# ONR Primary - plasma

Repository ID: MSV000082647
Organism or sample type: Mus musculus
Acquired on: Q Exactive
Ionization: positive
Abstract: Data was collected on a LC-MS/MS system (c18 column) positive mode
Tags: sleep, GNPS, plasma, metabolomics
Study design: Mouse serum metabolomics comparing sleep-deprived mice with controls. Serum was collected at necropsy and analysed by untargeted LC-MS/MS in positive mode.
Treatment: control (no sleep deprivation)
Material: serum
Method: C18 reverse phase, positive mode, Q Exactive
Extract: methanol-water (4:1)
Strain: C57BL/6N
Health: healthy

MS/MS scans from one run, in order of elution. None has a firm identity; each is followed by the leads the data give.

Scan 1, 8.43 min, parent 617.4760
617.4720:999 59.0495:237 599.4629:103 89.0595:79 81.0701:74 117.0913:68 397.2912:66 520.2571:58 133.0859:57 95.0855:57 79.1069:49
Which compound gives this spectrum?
Fragments with one fitting formula: 133.0859 C6H13O3+, 117.0913 C6H13O2+, 95.0855 C7H11+, 89.0595 C4H9O2+, 81.0701 C6H9+, 59.0495 C3H7O+. Often a marker: 133.0859 (polyethylene glycol unit), 89.0595 (polyethylene glycol unit); isomers are possible. No confident formula. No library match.

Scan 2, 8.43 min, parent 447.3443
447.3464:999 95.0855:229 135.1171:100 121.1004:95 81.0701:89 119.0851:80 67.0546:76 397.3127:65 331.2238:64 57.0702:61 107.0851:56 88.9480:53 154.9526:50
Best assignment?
Tentative composition C26H48NaO4+. (p = 0.65)

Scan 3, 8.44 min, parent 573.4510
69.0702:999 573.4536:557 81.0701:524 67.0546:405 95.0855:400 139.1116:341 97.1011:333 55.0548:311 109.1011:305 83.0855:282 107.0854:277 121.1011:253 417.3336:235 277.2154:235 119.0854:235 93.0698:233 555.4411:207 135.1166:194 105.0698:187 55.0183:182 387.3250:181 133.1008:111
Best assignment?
Losses from the precursor: H2O to 555.4411. Peaks explained: 95.0855 C7H11+, 81.0701 C6H9+, 69.0702 C5H9+, 67.0546 C5H7+. Tentative composition C36H61O5+. (p = 0.54)

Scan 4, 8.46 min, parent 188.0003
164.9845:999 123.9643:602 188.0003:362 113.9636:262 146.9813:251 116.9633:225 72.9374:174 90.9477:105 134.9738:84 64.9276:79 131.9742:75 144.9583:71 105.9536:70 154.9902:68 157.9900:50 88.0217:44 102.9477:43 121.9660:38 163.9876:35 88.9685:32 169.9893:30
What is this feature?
Reads as inorganic or metal-containing ion. (p = 0.80)

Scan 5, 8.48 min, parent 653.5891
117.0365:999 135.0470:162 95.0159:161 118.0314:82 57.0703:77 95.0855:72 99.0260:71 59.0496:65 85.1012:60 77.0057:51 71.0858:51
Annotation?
Fragments with one fitting formula: 95.0855 C7H11+, 85.1012 C6H13+, 71.0858 C5H11+, 59.0496 C3H7O+, 57.0703 C4H9+. Ranked ion formulas (unconfirmed): C41H81O3S+ (score 0.11, explains 94%). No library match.

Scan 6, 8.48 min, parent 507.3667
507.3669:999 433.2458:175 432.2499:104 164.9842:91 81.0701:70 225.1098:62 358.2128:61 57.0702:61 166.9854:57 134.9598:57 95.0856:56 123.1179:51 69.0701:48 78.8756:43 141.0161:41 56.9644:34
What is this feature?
Fragments with one fitting formula: 95.0856 C7H11+, 81.0701 C6H9+, 69.0701 C5H9+, 57.0702 C4H9+. No confident formula. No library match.

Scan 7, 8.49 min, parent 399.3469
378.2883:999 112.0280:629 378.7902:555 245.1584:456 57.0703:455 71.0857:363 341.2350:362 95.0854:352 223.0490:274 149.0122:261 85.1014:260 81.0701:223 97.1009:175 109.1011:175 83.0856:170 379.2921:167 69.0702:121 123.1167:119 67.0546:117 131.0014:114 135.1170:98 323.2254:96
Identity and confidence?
Composition C24H47O4+; not identified further. This scan alone may not settle the call. Some main peaks are unassigned, so the spectrum may be mixed.

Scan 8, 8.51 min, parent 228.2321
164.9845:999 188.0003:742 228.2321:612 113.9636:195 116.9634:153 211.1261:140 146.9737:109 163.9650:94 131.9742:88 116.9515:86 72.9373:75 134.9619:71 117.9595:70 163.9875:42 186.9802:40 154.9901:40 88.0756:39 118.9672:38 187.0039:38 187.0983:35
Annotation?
Tentative composition C14H30NO+. May be an in-source fragment. Some main peaks are unassigned, so the spectrum may be mixed.

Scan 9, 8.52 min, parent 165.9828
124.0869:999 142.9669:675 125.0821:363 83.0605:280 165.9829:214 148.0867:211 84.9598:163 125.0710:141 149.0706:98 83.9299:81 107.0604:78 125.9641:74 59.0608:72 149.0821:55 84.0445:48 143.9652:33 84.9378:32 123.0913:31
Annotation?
No confident formula. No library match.

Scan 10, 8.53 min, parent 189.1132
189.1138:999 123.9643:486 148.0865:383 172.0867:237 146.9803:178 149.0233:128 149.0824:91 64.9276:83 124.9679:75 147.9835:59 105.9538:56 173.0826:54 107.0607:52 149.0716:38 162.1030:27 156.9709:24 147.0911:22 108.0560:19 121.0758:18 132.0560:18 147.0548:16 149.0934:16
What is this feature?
Losses from the precursor: NH3 to 172.0867. Composition C10H13N4+; not identified further. May be an in-source fragment.

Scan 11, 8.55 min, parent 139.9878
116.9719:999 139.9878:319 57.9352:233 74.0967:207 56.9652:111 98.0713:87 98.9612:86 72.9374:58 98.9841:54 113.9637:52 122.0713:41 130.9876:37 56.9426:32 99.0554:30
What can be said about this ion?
Reads as nickel adduct ion (NiC4H6N2+). (p = 0.60)

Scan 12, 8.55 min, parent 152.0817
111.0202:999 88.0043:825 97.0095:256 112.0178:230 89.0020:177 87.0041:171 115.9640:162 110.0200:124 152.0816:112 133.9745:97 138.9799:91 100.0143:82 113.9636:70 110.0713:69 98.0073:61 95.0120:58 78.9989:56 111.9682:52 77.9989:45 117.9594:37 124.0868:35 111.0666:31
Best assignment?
Tentative composition C7H10N3O+. The call may need more than this one scan. Some main peaks are unassigned, so the spectrum may be mixed.

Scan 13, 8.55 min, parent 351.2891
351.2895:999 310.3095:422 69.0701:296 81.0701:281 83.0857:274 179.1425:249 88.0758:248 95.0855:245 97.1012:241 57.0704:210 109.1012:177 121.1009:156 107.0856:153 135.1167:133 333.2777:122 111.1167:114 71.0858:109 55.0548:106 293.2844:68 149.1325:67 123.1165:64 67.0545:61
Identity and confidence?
Losses from the precursor: H2O to 333.2777. Composition C22H39O3+; not identified further. (p = 0.99)

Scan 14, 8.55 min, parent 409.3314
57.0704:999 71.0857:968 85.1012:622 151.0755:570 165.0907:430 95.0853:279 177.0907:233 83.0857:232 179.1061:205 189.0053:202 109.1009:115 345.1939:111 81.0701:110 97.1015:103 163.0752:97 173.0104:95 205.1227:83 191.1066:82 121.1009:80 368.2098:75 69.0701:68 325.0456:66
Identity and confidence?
Tentative composition C25H45O4+. This scan alone may not settle the call. (p = 0.75)

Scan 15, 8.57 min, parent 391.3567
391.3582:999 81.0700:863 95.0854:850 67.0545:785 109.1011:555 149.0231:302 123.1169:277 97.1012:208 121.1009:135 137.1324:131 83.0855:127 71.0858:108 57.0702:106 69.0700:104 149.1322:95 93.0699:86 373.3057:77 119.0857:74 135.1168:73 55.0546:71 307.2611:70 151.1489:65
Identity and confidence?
Ion C26H47O2+, likely [M+H]+ of C26H46O2; structure open. Class: Fatty Acyls. (p = 0.89)
